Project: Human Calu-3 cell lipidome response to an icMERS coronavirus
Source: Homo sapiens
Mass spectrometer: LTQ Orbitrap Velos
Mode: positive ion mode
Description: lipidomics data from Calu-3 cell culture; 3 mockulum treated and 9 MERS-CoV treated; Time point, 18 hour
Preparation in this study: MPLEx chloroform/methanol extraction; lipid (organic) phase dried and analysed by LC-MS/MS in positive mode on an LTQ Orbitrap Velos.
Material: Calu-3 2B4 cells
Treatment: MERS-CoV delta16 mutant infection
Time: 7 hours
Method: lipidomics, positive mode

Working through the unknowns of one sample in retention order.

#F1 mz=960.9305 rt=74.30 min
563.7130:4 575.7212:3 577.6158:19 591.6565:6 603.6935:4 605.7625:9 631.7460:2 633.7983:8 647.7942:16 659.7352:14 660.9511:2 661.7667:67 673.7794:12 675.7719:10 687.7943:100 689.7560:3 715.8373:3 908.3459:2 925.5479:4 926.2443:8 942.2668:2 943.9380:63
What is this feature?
Ion formula probably C62H122NO5+. This scan alone may not settle the call.

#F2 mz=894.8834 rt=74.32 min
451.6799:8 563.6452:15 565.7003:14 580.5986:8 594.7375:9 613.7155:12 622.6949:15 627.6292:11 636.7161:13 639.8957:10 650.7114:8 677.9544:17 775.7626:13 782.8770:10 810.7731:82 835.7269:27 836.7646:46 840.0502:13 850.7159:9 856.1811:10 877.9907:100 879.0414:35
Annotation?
Ion formula probably C57H116NO5+. This scan alone may not settle the call. Some main peaks are unassigned, so the spectrum may be mixed.

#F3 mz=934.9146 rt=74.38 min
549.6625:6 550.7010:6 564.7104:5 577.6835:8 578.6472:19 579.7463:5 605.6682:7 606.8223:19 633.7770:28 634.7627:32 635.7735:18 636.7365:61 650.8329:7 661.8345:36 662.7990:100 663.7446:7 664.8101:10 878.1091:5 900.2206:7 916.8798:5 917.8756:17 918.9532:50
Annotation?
Ion formula probably C60H120NO5+. This scan alone may not settle the call.

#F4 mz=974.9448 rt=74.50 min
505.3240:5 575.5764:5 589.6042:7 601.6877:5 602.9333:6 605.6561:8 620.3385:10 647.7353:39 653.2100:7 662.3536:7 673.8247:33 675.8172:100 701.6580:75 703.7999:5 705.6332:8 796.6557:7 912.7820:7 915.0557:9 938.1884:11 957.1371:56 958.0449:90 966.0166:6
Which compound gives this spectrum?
Ion formula probably C63H124NO5+. This scan alone may not settle the call.

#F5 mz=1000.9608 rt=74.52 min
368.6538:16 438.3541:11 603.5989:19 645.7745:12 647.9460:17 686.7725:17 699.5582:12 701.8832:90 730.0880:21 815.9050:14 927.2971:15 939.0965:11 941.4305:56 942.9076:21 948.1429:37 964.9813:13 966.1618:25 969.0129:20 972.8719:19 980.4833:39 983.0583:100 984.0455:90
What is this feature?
Ion formula probably C65H126NO5+. This scan alone may not settle the call.

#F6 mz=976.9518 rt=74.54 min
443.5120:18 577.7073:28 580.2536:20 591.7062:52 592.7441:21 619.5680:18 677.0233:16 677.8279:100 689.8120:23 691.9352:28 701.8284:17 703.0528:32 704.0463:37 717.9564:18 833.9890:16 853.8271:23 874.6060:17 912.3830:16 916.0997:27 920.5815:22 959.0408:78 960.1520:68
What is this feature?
Ion formula probably C63H124NO5+. What was isolated is the M+2 isotope of that ion.

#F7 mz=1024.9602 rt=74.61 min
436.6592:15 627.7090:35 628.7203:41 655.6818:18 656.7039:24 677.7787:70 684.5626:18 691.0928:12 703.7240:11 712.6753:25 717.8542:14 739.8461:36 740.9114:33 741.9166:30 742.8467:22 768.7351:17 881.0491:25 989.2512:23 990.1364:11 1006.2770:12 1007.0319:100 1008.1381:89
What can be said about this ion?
Ion formula probably C67H126NO5+. This scan alone may not settle the call.

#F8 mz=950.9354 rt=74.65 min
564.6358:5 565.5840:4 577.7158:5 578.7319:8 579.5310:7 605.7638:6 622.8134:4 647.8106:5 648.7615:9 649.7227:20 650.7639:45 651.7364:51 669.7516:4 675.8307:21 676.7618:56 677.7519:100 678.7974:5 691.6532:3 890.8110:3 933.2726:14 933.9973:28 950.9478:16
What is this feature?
Ion formula probably C61H122NO5+. What was isolated is the M+2 isotope of that ion.

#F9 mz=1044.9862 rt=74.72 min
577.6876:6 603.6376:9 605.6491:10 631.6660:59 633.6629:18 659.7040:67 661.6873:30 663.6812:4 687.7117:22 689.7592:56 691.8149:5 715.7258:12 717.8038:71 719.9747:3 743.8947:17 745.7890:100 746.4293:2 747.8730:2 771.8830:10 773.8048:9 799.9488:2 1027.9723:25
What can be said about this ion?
Ion formula probably C67H130NO6+.

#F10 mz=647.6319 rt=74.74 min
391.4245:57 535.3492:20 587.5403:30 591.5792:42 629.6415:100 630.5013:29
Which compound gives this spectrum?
Reads as inorganic or metal-containing ion. Estimated probability 0.65.

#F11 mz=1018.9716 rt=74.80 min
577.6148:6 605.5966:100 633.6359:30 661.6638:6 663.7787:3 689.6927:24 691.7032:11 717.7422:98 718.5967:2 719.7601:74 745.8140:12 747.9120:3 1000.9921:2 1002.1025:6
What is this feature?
Ion formula C65H128NO6+; adduct and structure open. This scan alone may not settle the call.

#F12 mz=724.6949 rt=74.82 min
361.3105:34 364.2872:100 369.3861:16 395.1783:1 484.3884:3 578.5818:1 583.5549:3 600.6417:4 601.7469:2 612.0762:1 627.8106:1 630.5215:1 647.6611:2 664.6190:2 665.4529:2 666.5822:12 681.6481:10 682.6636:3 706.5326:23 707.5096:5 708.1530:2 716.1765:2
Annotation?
Ion formula probably C49H90NO2+. This scan alone may not settle the call. Some main peaks are unassigned, so the spectrum may be mixed.

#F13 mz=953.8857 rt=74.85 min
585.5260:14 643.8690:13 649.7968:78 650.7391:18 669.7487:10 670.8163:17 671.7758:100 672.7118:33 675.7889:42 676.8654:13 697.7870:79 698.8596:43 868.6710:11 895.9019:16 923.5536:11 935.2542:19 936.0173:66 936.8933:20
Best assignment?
Ion formula probably C61H118NaO5+. This ion alone may not settle the call.

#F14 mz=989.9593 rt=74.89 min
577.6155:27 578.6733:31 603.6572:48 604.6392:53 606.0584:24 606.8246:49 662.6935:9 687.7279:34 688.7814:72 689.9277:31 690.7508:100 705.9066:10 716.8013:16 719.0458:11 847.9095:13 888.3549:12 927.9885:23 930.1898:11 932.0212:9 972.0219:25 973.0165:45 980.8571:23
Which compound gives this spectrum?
Ion formula probably C64H126NO5+. What was isolated is the M+1 isotope of that ion.

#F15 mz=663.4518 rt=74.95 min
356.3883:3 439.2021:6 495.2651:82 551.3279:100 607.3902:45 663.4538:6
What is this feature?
[M+H]+ of C42H63O4P; best candidate, uncertain: Tris(2,4-di-tert-butylphenyl)phosphate, CC(C)(C)c1ccc(OP(=O)(Oc2ccc(C(C)(C)C)cc2C(C)(C)C)Oc2ccc(C(C)(C)C)cc2C(C)(C)C)c(C(C)(C)C)c1. Estimated probability 0.54.
Possible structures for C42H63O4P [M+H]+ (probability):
- Tris(2,4-di-tert-butylphenyl)phosphate, CC(C)(C)c1ccc(OP(=O)(Oc2ccc(C(C)(C)C)cc2C(C)(C)C)Oc2ccc(C(C)(C)C)cc2C(C)(C)C)c(C(C)(C)C)c1 0.54
- tris(3,5-ditert-butylphenyl) phosphate, CC(C)(C)c1cc(OP(=O)(Oc2cc(C(C)(C)C)cc(C(C)(C)C)c2)Oc2cc(C(C)(C)C)cc(C(C)(C)C)c2)cc(C(C)(C)C)c1 0.04
- none of these 0.42
Assigned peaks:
- 439.2021 C26H32O4P+
- 495.2651 C30H40O4P+
- 551.3279 C34H48O4P+
- 607.3902 C38H56O4P+ (loss of C4H8)
- 663.4538 C42H64O4P+ precursor
